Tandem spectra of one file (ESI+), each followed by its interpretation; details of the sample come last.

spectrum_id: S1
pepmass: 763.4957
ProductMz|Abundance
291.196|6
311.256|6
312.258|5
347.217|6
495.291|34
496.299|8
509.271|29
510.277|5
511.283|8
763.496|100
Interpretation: Tentative composition C41H72NaO11+. (p = 0.58). tR 540 s.
Fragment ions: 763.496 C41H72NaO11+ precursor | 495.291 C25H44NaO8+ | 347.217 C19H32NaO4+ | 291.196 C18H27O3+

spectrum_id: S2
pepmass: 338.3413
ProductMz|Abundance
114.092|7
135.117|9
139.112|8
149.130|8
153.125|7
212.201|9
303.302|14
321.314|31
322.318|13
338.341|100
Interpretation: Tentatively the lipid FA 22:1 amide (C22H43NO, [M+H]+). tR 565 s.

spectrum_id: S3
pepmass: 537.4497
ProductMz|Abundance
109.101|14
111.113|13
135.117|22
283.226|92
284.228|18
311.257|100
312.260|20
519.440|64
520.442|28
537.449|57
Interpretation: Tentative composition C33H61O5+. tR 601 s.
Fragment ions: 537.449 C33H61O5+ precursor | 519.440 C33H59O4+ loss of H2O | 283.226 C17H31O3+ | 135.117 C10H15+ | 109.101 C8H13+

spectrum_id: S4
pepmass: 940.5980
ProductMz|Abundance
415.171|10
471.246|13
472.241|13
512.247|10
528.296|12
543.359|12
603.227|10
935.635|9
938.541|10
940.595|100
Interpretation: C56H84NaO10+; most likely C56H84O10 as [M+Na]+. No structure assigned. What was isolated is the M+1 isotope of that ion. (p = 0.75). tR 604 s.

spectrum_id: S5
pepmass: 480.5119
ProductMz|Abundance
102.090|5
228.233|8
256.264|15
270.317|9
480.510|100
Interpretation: C32H66NO+; most likely C32H65NO as [M+H]+. No structure assigned. tR 634 s.

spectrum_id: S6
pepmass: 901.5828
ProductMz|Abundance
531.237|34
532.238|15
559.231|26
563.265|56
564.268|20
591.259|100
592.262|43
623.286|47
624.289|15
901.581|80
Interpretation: C56H77N4O6+; most likely C56H76N4O6 as [M+H]+. No structure assigned. (p = 0.73). tR 640 s.
Possible structures for C56H76N4O6 [M+H]+ (probability): C=CC1=C(C)C2=NC1=CC1=NC(=CC3=C(C)C4=C(O)C(OC)(C(=O)OC)C(=C5NC(=C2)C(C)C5CCC(=O)OCC=C(C)CCCC(C)CCCC(C)CCCC(C)C)C4=N3)C(CC)=C1C, p=0.19 | other, p=0.81
Fragment ions: 901.581 C56H77N4O6+ precursor | 623.286 C36H39N4O6+ | 591.259 C35H35N4O5+ | 563.265 C34H35N4O4+ | 559.231 C34H31N4O4+ | 531.237 C33H31N4O3+

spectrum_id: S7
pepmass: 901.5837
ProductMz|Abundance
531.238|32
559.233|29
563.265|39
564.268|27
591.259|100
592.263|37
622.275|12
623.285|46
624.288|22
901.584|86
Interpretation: Tentative composition C56H77N4O6+. This scan alone may not settle the call. (p = 0.73). tR 642 s.
Possible structures for C56H76N4O6 [M+H]+ (probability): C=CC1=C(C)C2=NC1=CC1=NC(=CC3=C(C)C4=C(O)C(OC)(C(=O)OC)C(=C5NC(=C2)C(C)C5CCC(=O)OCC=C(C)CCCC(C)CCCC(C)CCCC(C)C)C4=N3)C(CC)=C1C, p=0.12 | other, p=0.88
Fragment ions: 901.584 C56H77N4O6+ precursor | 623.285 C36H39N4O6+ | 622.275 C36H38N4O6+• | 591.259 C35H35N4O5+ | 563.265 C34H35N4O4+ | 559.233 C34H31N4O4+ | 531.238 C33H31N4O3+

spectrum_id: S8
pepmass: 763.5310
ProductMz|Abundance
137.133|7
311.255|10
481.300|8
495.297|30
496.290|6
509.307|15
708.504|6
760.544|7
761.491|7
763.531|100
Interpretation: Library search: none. Formula: undetermined. Fragments with one fitting formula: 137.133 C10H17+. tR 651 s.

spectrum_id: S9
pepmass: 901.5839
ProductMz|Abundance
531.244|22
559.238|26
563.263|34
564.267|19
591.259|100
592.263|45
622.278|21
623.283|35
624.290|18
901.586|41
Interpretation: Tentative composition C56H77N4O6+. This scan alone may not settle the call. (p = 0.72). tR 674 s.
Possible structures for C56H76N4O6 [M+H]+ (probability): C=CC1=C(C)C2=NC1=CC1=NC(=CC3=C(C)C4=C(O)C(OC)(C(=O)OC)C(=C5NC(=C2)C(C)C5CCC(=O)OCC=C(C)CCCC(C)CCCC(C)CCCC(C)C)C4=N3)C(CC)=C1C, p=0.12 | other, p=0.88
Fragment ions: 901.586 C56H77N4O6+ precursor | 624.290 C36H40N4O6+• | 623.283 C36H39N4O6+ | 622.278 C36H38N4O6+• | 591.259 C35H35N4O5+ | 563.263 C34H35N4O4+

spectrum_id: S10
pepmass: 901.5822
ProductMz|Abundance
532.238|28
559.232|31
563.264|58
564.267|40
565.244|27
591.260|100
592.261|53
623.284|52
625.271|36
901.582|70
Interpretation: Tentative composition C56H77N4O6+. (p = 0.74). tR 682 s.
Possible structures for C56H76N4O6 [M+H]+ (probability): C=CC1=C(C)C2=NC1=CC1=NC(=CC3=C(C)C4=C(O)C(OC)(C(=O)OC)C(=C5NC(=C2)C(C)C5CCC(=O)OCC=C(C)CCCC(C)CCCC(C)CCCC(C)C)C4=N3)C(CC)=C1C, p=0.19 | other, p=0.81
Fragment ions: 901.582 C56H77N4O6+ precursor | 623.284 C36H39N4O6+ | 591.260 C35H35N4O5+ | 565.244 C33H33N4O5+ | 563.264 C34H35N4O4+ | 559.232 C34H31N4O4+

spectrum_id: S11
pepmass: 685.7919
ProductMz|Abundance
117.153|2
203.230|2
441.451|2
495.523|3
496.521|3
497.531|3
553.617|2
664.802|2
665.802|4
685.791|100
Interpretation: Likely inorganic or metal-containing ion. (p = 0.65). tR 705 s.

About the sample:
Source given for the study: Alcyonacea
Mass spectrometer: maXis 4G
Preparation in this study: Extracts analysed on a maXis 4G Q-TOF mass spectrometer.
Sample: method: maXis 4G, LC-MS/MS
Dataset: SIO coral
Repository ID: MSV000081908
